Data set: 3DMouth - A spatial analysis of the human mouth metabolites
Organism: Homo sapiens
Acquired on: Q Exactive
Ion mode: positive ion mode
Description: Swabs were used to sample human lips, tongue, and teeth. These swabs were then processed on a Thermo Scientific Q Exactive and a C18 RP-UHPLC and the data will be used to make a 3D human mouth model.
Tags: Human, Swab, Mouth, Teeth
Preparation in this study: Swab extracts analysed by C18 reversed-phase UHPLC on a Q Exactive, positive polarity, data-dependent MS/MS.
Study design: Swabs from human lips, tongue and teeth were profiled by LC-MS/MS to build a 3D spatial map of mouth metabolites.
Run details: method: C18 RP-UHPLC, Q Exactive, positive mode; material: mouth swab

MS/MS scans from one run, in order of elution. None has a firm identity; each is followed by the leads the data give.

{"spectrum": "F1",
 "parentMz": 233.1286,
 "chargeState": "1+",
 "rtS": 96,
 "peak_list": [[233.1325, 31], [228.9626, 11], [217.1078, 81], [215.1178, 62, "C13H15N2O+"], [211.9292, 12], [205.1361, 34, "C12H17N2O+"], [173.0809, 100], [171.0653, 75], [155.0703, 61], [149.0710, 83, "C8H9N2O+"], [129.0562, 37], [128.0725, 27, "C6H10NO2+"], [123.0933, 26, "C7H11N2+"], [114.0916, 47, "C6H12NO+"], [111.0444, 71, "C6H7O2+"], [101.0611, 24, "C5H9O2+"], [100.0769, 22, "C5H10NO+"], [88.0226, 14], [86.0976, 13, "C5H12N+"], [86.0606, 86, "C4H8NO+"], [85.0296, 13, "C4H5O2+"], [84.9611, 26]]}
Result: Ion formula probably C13H17N2O2+.

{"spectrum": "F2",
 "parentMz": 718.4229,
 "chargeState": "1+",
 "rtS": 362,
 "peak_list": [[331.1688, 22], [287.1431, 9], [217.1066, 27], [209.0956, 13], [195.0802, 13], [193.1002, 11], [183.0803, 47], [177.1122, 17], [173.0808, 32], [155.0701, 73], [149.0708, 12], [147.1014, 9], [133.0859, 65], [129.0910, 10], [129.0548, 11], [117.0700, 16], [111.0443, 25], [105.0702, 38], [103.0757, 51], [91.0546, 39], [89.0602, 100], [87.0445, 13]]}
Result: By mass alone: 91.0546 C7H7+, 89.0602 C4H9O2+, 87.0445 C4H7O2+. Often a marker: 91.0546 (benzyl or tropylium), 89.0602 (polyethylene glycol unit); isomers are possible.

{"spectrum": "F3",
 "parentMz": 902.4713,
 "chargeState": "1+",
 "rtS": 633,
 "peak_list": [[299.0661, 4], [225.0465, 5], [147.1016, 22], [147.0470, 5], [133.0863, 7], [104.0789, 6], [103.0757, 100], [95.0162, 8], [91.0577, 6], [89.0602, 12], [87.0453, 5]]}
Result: By mass alone: 89.0602 C4H9O2+, 87.0453 C4H7O2+.

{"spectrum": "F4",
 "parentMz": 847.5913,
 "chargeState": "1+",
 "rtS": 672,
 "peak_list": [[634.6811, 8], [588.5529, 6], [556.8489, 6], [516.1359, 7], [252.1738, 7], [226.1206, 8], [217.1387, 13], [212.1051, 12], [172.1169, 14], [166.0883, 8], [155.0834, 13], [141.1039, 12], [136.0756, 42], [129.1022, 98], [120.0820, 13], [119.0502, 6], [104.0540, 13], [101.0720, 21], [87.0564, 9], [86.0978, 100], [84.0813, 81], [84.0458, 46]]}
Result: By mass alone: 141.1039 C7H13N2O+, 101.0720 C4H9N2O+, 87.0564 C3H7N2O+, 86.0978 C5H12N+, 84.0813 C5H10N+, 84.0458 C4H6NO+. Often a marker: 86.0978 (leucine or isoleucine immonium), 84.0813 (lysine or pipecolate immonium), 84.0458 (glutamate or glutamine fragment); isomers are possible.
